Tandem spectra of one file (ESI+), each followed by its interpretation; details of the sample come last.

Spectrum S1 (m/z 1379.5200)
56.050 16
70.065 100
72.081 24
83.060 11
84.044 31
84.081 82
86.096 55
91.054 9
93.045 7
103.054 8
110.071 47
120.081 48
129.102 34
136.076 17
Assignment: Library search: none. No confident formula. By mass alone: 136.076 C8H10NO+, 129.102 C6H13N2O+, 120.081 C8H10N+, 110.071 C5H8N3+, 103.054 C8H7+, 93.045 C5H5N2+, 91.054 C7H7+, 86.096 C5H12N+, 84.081 C5H10N+, 84.044 C4H6NO+, 83.060 C4H7N2+, 72.081 C4H10N+, 70.065 C4H8N+, 56.050 C3H6N+. Commonly read as 136.076 (tyrosine immonium), 120.081 (phenylalanine immonium), 110.071 (histidine immonium), though other structures fit. RT = 331 s

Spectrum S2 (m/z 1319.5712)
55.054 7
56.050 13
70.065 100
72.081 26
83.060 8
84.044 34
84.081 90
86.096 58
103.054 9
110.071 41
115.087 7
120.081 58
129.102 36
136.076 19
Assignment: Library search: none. No confident formula. By mass alone: 136.076 C8H10NO+, 129.102 C6H13N2O+, 120.081 C8H10N+, 115.087 C5H11N2O+, 110.071 C5H8N3+, 103.054 C8H7+, 86.096 C5H12N+, 84.081 C5H10N+, 84.044 C4H6NO+, 83.060 C4H7N2+, 72.081 C4H10N+, 70.065 C4H8N+, 56.050 C3H6N+, 55.054 C4H7+. Commonly read as 136.076 (tyrosine immonium), 120.081 (phenylalanine immonium), 110.071 (histidine immonium), though other structures fit. RT = 332 s

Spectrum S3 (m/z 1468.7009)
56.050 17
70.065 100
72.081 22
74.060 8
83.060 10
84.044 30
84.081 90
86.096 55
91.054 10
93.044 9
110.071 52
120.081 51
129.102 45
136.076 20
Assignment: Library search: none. No confident formula. By mass alone: 136.076 C8H10NO+, 129.102 C6H13N2O+, 120.081 C8H10N+, 110.071 C5H8N3+, 93.044 C5H5N2+, 91.054 C7H7+, 86.096 C5H12N+, 84.081 C5H10N+, 84.044 C4H6NO+, 83.060 C4H7N2+, 74.060 C3H8NO+, 72.081 C4H10N+, 70.065 C4H8N+, 56.050 C3H6N+. Commonly read as 136.076 (tyrosine immonium), 120.081 (phenylalanine immonium), 110.071 (histidine immonium), though other structures fit. RT = 333 s

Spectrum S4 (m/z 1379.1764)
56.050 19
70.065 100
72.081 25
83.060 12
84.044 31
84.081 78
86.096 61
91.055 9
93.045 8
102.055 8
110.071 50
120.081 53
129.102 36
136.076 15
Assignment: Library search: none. No confident formula. By mass alone: 136.076 C8H10NO+, 129.102 C6H13N2O+, 120.081 C8H10N+, 110.071 C5H8N3+, 102.055 C4H8NO2+, 93.045 C5H5N2+, 91.055 C7H7+, 86.096 C5H12N+, 84.081 C5H10N+, 84.044 C4H6NO+, 83.060 C4H7N2+, 72.081 C4H10N+, 70.065 C4H8N+, 56.050 C3H6N+. Commonly read as 120.081 (phenylalanine immonium), 110.071 (histidine immonium), 86.096 (leucine or isoleucine immonium), though other structures fit. RT = 333 s

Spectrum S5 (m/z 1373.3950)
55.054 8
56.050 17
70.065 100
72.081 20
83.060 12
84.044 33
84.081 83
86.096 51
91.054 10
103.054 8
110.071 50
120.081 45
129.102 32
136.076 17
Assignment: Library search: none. No confident formula. By mass alone: 136.076 C8H10NO+, 129.102 C6H13N2O+, 120.081 C8H10N+, 110.071 C5H8N3+, 103.054 C8H7+, 91.054 C7H7+, 86.096 C5H12N+, 84.081 C5H10N+, 84.044 C4H6NO+, 83.060 C4H7N2+, 72.081 C4H10N+, 70.065 C4H8N+, 56.050 C3H6N+, 55.054 C4H7+. Commonly read as 136.076 (tyrosine immonium), 120.081 (phenylalanine immonium), 110.071 (histidine immonium), though other structures fit. RT = 333 s

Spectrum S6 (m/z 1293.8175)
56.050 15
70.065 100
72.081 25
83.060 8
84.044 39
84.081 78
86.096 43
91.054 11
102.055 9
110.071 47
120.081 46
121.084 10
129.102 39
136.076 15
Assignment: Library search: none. No confident formula. By mass alone: 136.076 C8H10NO+, 129.102 C6H13N2O+, 120.081 C8H10N+, 110.071 C5H8N3+, 102.055 C4H8NO2+, 91.054 C7H7+, 86.096 C5H12N+, 84.081 C5H10N+, 84.044 C4H6NO+, 83.060 C4H7N2+, 72.081 C4H10N+, 70.065 C4H8N+, 56.050 C3H6N+. Commonly read as 120.081 (phenylalanine immonium), 110.071 (histidine immonium), 86.096 (leucine or isoleucine immonium), though other structures fit. RT = 334 s

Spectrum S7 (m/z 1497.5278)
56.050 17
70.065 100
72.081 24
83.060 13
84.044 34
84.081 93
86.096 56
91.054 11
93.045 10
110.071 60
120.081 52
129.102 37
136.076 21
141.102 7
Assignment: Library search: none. No confident formula. By mass alone: 141.102 C7H13N2O+, 136.076 C8H10NO+, 129.102 C6H13N2O+, 120.081 C8H10N+, 110.071 C5H8N3+, 93.045 C5H5N2+, 91.054 C7H7+, 86.096 C5H12N+, 84.081 C5H10N+, 84.044 C4H6NO+, 83.060 C4H7N2+, 72.081 C4H10N+, 70.065 C4H8N+, 56.050 C3H6N+. Commonly read as 136.076 (tyrosine immonium), 120.081 (phenylalanine immonium), 110.071 (histidine immonium), though other structures fit. RT = 335 s

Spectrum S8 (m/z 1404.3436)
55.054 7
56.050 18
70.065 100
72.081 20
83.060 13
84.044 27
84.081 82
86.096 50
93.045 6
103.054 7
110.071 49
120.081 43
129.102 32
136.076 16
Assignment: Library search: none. No confident formula. By mass alone: 136.076 C8H10NO+, 129.102 C6H13N2O+, 120.081 C8H10N+, 110.071 C5H8N3+, 103.054 C8H7+, 93.045 C5H5N2+, 86.096 C5H12N+, 84.081 C5H10N+, 84.044 C4H6NO+, 83.060 C4H7N2+, 72.081 C4H10N+, 70.065 C4H8N+, 56.050 C3H6N+, 55.054 C4H7+. Commonly read as 136.076 (tyrosine immonium), 120.081 (phenylalanine immonium), 110.071 (histidine immonium), though other structures fit. RT = 335 s

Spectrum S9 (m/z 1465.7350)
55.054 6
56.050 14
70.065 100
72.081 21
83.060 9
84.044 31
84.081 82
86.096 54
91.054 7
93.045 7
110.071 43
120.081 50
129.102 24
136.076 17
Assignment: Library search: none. No confident formula. By mass alone: 136.076 C8H10NO+, 129.102 C6H13N2O+, 120.081 C8H10N+, 110.071 C5H8N3+, 93.045 C5H5N2+, 91.054 C7H7+, 86.096 C5H12N+, 84.081 C5H10N+, 84.044 C4H6NO+, 83.060 C4H7N2+, 72.081 C4H10N+, 70.065 C4H8N+, 56.050 C3H6N+, 55.054 C4H7+. Commonly read as 136.076 (tyrosine immonium), 120.081 (phenylalanine immonium), 110.071 (histidine immonium), though other structures fit. RT = 336 s

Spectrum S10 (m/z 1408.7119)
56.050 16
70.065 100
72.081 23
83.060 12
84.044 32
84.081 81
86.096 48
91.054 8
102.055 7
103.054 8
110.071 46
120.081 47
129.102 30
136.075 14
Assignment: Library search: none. No confident formula. By mass alone: 136.075 C8H10NO+, 129.102 C6H13N2O+, 120.081 C8H10N+, 110.071 C5H8N3+, 103.054 C8H7+, 102.055 C4H8NO2+, 91.054 C7H7+, 86.096 C5H12N+, 84.081 C5H10N+, 84.044 C4H6NO+, 83.060 C4H7N2+, 72.081 C4H10N+, 70.065 C4H8N+, 56.050 C3H6N+. Commonly read as 120.081 (phenylalanine immonium), 110.071 (histidine immonium), 86.096 (leucine or isoleucine immonium), though other structures fit. RT = 336 s

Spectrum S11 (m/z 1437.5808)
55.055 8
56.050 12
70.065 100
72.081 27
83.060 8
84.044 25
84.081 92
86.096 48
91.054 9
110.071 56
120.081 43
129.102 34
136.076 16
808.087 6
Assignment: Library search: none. No confident formula. By mass alone: 136.076 C8H10NO+, 129.102 C6H13N2O+, 120.081 C8H10N+, 110.071 C5H8N3+, 91.054 C7H7+, 86.096 C5H12N+, 84.081 C5H10N+, 84.044 C4H6NO+, 83.060 C4H7N2+, 72.081 C4H10N+, 70.065 C4H8N+, 56.050 C3H6N+, 55.055 C4H7+. Commonly read as 136.076 (tyrosine immonium), 120.081 (phenylalanine immonium), 110.071 (histidine immonium), though other structures fit. RT = 337 s

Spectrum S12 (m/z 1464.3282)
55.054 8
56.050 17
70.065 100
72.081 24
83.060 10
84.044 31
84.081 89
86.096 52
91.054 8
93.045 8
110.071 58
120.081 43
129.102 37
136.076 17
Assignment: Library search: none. No confident formula. By mass alone: 136.076 C8H10NO+, 129.102 C6H13N2O+, 120.081 C8H10N+, 110.071 C5H8N3+, 93.045 C5H5N2+, 91.054 C7H7+, 86.096 C5H12N+, 84.081 C5H10N+, 84.044 C4H6NO+, 83.060 C4H7N2+, 72.081 C4H10N+, 70.065 C4H8N+, 56.050 C3H6N+, 55.054 C4H7+. Commonly read as 136.076 (tyrosine immonium), 120.081 (phenylalanine immonium), 110.071 (histidine immonium), though other structures fit. RT = 338 s

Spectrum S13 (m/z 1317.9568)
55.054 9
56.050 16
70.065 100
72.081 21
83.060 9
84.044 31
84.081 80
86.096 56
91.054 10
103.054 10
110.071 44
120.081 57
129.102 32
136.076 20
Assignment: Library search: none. No confident formula. By mass alone: 136.076 C8H10NO+, 129.102 C6H13N2O+, 120.081 C8H10N+, 110.071 C5H8N3+, 103.054 C8H7+, 91.054 C7H7+, 86.096 C5H12N+, 84.081 C5H10N+, 84.044 C4H6NO+, 83.060 C4H7N2+, 72.081 C4H10N+, 70.065 C4H8N+, 56.050 C3H6N+, 55.054 C4H7+. Commonly read as 136.076 (tyrosine immonium), 120.081 (phenylalanine immonium), 110.071 (histidine immonium), though other structures fit. RT = 338 s

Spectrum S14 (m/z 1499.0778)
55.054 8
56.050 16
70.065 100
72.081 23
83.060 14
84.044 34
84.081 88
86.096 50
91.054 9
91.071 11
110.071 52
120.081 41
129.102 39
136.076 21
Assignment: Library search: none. No confident formula. By mass alone: 136.076 C8H10NO+, 129.102 C6H13N2O+, 120.081 C8H10N+, 110.071 C5H8N3+, 91.054 C7H7+, 86.096 C5H12N+, 84.081 C5H10N+, 84.044 C4H6NO+, 83.060 C4H7N2+, 72.081 C4H10N+, 70.065 C4H8N+, 56.050 C3H6N+, 55.054 C4H7+. Commonly read as 136.076 (tyrosine immonium), 120.081 (phenylalanine immonium), 110.071 (histidine immonium), though other structures fit. RT = 338 s

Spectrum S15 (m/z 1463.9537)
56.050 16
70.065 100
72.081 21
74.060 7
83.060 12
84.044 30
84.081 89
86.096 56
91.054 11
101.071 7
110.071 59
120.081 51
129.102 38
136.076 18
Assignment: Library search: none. No confident formula. By mass alone: 136.076 C8H10NO+, 129.102 C6H13N2O+, 120.081 C8H10N+, 110.071 C5H8N3+, 101.071 C4H9N2O+, 91.054 C7H7+, 86.096 C5H12N+, 84.081 C5H10N+, 84.044 C4H6NO+, 83.060 C4H7N2+, 74.060 C3H8NO+, 72.081 C4H10N+, 70.065 C4H8N+, 56.050 C3H6N+. Commonly read as 136.076 (tyrosine immonium), 120.081 (phenylalanine immonium), 110.071 (histidine immonium), though other structures fit. RT = 339 s

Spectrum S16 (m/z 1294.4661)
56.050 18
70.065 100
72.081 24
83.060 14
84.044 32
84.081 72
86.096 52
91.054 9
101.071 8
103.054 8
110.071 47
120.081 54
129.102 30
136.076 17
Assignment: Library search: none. No confident formula. By mass alone: 136.076 C8H10NO+, 129.102 C6H13N2O+, 120.081 C8H10N+, 110.071 C5H8N3+, 103.054 C8H7+, 101.071 C4H9N2O+, 91.054 C7H7+, 86.096 C5H12N+, 84.081 C5H10N+, 84.044 C4H6NO+, 83.060 C4H7N2+, 72.081 C4H10N+, 70.065 C4H8N+, 56.050 C3H6N+. Commonly read as 136.076 (tyrosine immonium), 120.081 (phenylalanine immonium), 110.071 (histidine immonium), though other structures fit. RT = 340 s

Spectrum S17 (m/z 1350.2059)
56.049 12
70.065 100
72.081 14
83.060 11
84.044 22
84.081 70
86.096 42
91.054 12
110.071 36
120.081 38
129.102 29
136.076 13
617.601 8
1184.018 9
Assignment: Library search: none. No confident formula. By mass alone: 136.076 C8H10NO+, 129.102 C6H13N2O+, 120.081 C8H10N+, 110.071 C5H8N3+, 91.054 C7H7+, 86.096 C5H12N+, 84.081 C5H10N+, 84.044 C4H6NO+, 83.060 C4H7N2+, 72.081 C4H10N+, 70.065 C4H8N+, 56.049 C3H6N+. Commonly read as 120.081 (phenylalanine immonium), 110.071 (histidine immonium), 86.096 (leucine or isoleucine immonium), though other structures fit. RT = 340 s

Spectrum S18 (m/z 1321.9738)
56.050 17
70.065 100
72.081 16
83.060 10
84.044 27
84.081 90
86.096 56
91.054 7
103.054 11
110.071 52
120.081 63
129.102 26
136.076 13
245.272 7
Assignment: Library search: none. No confident formula. By mass alone: 136.076 C8H10NO+, 129.102 C6H13N2O+, 120.081 C8H10N+, 110.071 C5H8N3+, 103.054 C8H7+, 91.054 C7H7+, 86.096 C5H12N+, 84.081 C5H10N+, 84.044 C4H6NO+, 83.060 C4H7N2+, 72.081 C4H10N+, 70.065 C4H8N+, 56.050 C3H6N+. Commonly read as 120.081 (phenylalanine immonium), 110.071 (histidine immonium), 86.096 (leucine or isoleucine immonium), though other structures fit. RT = 340 s

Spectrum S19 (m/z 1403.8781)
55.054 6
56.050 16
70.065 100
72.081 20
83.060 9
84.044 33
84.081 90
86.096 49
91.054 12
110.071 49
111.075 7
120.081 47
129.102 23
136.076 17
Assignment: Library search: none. No confident formula. By mass alone: 136.076 C8H10NO+, 129.102 C6H13N2O+, 120.081 C8H10N+, 110.071 C5H8N3+, 91.054 C7H7+, 86.096 C5H12N+, 84.081 C5H10N+, 84.044 C4H6NO+, 83.060 C4H7N2+, 72.081 C4H10N+, 70.065 C4H8N+, 56.050 C3H6N+, 55.054 C4H7+. Commonly read as 136.076 (tyrosine immonium), 120.081 (phenylalanine immonium), 110.071 (histidine immonium), though other structures fit. RT = 341 s

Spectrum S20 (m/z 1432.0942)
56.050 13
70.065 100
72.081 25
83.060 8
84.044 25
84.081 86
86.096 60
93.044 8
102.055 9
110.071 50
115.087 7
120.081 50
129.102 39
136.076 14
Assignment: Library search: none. No confident formula. By mass alone: 136.076 C8H10NO+, 129.102 C6H13N2O+, 120.081 C8H10N+, 115.087 C5H11N2O+, 110.071 C5H8N3+, 102.055 C4H8NO2+, 93.044 C5H5N2+, 86.096 C5H12N+, 84.081 C5H10N+, 84.044 C4H6NO+, 83.060 C4H7N2+, 72.081 C4H10N+, 70.065 C4H8N+, 56.050 C3H6N+. Commonly read as 120.081 (phenylalanine immonium), 110.071 (histidine immonium), 86.096 (leucine or isoleucine immonium), though other structures fit. RT = 341 s

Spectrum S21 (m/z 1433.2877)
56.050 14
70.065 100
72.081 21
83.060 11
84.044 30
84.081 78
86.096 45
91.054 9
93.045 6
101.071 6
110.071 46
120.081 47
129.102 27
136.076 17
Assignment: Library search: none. No confident formula. By mass alone: 136.076 C8H10NO+, 129.102 C6H13N2O+, 120.081 C8H10N+, 110.071 C5H8N3+, 101.071 C4H9N2O+, 93.045 C5H5N2+, 91.054 C7H7+, 86.096 C5H12N+, 84.081 C5H10N+, 84.044 C4H6NO+, 83.060 C4H7N2+, 72.081 C4H10N+, 70.065 C4H8N+, 56.050 C3H6N+. Commonly read as 136.076 (tyrosine immonium), 120.081 (phenylalanine immonium), 110.071 (histidine immonium), though other structures fit. RT = 343 s

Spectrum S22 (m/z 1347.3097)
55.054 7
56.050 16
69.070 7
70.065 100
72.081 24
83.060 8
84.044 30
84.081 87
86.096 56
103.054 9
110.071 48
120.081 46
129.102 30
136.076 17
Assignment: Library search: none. No confident formula. By mass alone: 136.076 C8H10NO+, 129.102 C6H13N2O+, 120.081 C8H10N+, 110.071 C5H8N3+, 103.054 C8H7+, 86.096 C5H12N+, 84.081 C5H10N+, 84.044 C4H6NO+, 83.060 C4H7N2+, 72.081 C4H10N+, 70.065 C4H8N+, 69.070 C5H9+, 56.050 C3H6N+, 55.054 C4H7+. Commonly read as 136.076 (tyrosine immonium), 120.081 (phenylalanine immonium), 110.071 (histidine immonium), though other structures fit. RT = 343 s

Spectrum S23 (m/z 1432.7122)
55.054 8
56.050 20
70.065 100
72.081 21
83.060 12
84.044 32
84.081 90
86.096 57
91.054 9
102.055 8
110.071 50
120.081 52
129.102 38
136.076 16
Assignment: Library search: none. No confident formula. By mass alone: 136.076 C8H10NO+, 129.102 C6H13N2O+, 120.081 C8H10N+, 110.071 C5H8N3+, 102.055 C4H8NO2+, 91.054 C7H7+, 86.096 C5H12N+, 84.081 C5H10N+, 84.044 C4H6NO+, 83.060 C4H7N2+, 72.081 C4H10N+, 70.065 C4H8N+, 56.050 C3H6N+, 55.054 C4H7+. Commonly read as 136.076 (tyrosine immonium), 120.081 (phenylalanine immonium), 110.071 (histidine immonium), though other structures fit. RT = 343 s

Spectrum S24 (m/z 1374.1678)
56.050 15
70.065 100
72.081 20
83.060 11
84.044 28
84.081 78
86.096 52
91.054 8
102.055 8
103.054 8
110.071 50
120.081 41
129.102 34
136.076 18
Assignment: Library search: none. No confident formula. By mass alone: 136.076 C8H10NO+, 129.102 C6H13N2O+, 120.081 C8H10N+, 110.071 C5H8N3+, 103.054 C8H7+, 102.055 C4H8NO2+, 91.054 C7H7+, 86.096 C5H12N+, 84.081 C5H10N+, 84.044 C4H6NO+, 83.060 C4H7N2+, 72.081 C4H10N+, 70.065 C4H8N+, 56.050 C3H6N+. Commonly read as 136.076 (tyrosine immonium), 120.081 (phenylalanine immonium), 110.071 (histidine immonium), though other structures fit. RT = 344 s

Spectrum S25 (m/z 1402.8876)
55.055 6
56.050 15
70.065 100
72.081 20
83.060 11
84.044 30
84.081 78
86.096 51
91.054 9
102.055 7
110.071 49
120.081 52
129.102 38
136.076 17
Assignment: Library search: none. No confident formula. By mass alone: 136.076 C8H10NO+, 129.102 C6H13N2O+, 120.081 C8H10N+, 110.071 C5H8N3+, 102.055 C4H8NO2+, 91.054 C7H7+, 86.096 C5H12N+, 84.081 C5H10N+, 84.044 C4H6NO+, 83.060 C4H7N2+, 72.081 C4H10N+, 70.065 C4H8N+, 56.050 C3H6N+, 55.055 C4H7+. Commonly read as 136.076 (tyrosine immonium), 120.081 (phenylalanine immonium), 110.071 (histidine immonium), though other structures fit. RT = 345 s

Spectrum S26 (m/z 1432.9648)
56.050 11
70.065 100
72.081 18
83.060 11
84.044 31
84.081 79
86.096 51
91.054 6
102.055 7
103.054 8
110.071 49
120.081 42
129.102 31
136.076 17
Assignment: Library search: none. No confident formula. By mass alone: 136.076 C8H10NO+, 129.102 C6H13N2O+, 120.081 C8H10N+, 110.071 C5H8N3+, 103.054 C8H7+, 102.055 C4H8NO2+, 91.054 C7H7+, 86.096 C5H12N+, 84.081 C5H10N+, 84.044 C4H6NO+, 83.060 C4H7N2+, 72.081 C4H10N+, 70.065 C4H8N+, 56.050 C3H6N+. Commonly read as 136.076 (tyrosine immonium), 120.081 (phenylalanine immonium), 110.071 (histidine immonium), though other structures fit. RT = 347 s

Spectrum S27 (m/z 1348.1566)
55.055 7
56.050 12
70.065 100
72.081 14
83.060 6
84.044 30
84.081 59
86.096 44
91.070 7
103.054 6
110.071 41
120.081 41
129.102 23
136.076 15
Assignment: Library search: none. No confident formula. By mass alone: 136.076 C8H10NO+, 129.102 C6H13N2O+, 120.081 C8H10N+, 110.071 C5H8N3+, 103.054 C8H7+, 86.096 C5H12N+, 84.081 C5H10N+, 84.044 C4H6NO+, 83.060 C4H7N2+, 72.081 C4H10N+, 70.065 C4H8N+, 56.050 C3H6N+, 55.055 C4H7+. Commonly read as 136.076 (tyrosine immonium), 120.081 (phenylalanine immonium), 110.071 (histidine immonium), though other structures fit. RT = 347 s

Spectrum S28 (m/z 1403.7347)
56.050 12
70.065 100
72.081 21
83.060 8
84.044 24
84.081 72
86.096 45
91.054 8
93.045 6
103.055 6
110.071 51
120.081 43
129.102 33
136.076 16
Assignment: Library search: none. No confident formula. By mass alone: 136.076 C8H10NO+, 129.102 C6H13N2O+, 120.081 C8H10N+, 110.071 C5H8N3+, 103.055 C8H7+, 93.045 C5H5N2+, 91.054 C7H7+, 86.096 C5H12N+, 84.081 C5H10N+, 84.044 C4H6NO+, 83.060 C4H7N2+, 72.081 C4H10N+, 70.065 C4H8N+, 56.050 C3H6N+. Commonly read as 136.076 (tyrosine immonium), 120.081 (phenylalanine immonium), 110.071 (histidine immonium), though other structures fit. RT = 347 s

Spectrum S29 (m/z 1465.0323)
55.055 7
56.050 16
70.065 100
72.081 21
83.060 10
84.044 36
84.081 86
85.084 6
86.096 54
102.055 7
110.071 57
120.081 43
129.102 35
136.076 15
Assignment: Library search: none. No confident formula. By mass alone: 136.076 C8H10NO+, 129.102 C6H13N2O+, 120.081 C8H10N+, 110.071 C5H8N3+, 102.055 C4H8NO2+, 86.096 C5H12N+, 84.081 C5H10N+, 84.044 C4H6NO+, 83.060 C4H7N2+, 72.081 C4H10N+, 70.065 C4H8N+, 56.050 C3H6N+, 55.055 C4H7+. Commonly read as 136.076 (tyrosine immonium), 120.081 (phenylalanine immonium), 110.071 (histidine immonium), though other structures fit. RT = 347 s

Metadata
Species: Mus musculus
Acquired on: Q Exactive
Preparation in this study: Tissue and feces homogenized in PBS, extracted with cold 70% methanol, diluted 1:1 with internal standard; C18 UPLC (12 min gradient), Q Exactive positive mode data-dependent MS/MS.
Material: blood serum
Extract: 70% methanol
Study: BAAT knockout mouse metabolome
Repository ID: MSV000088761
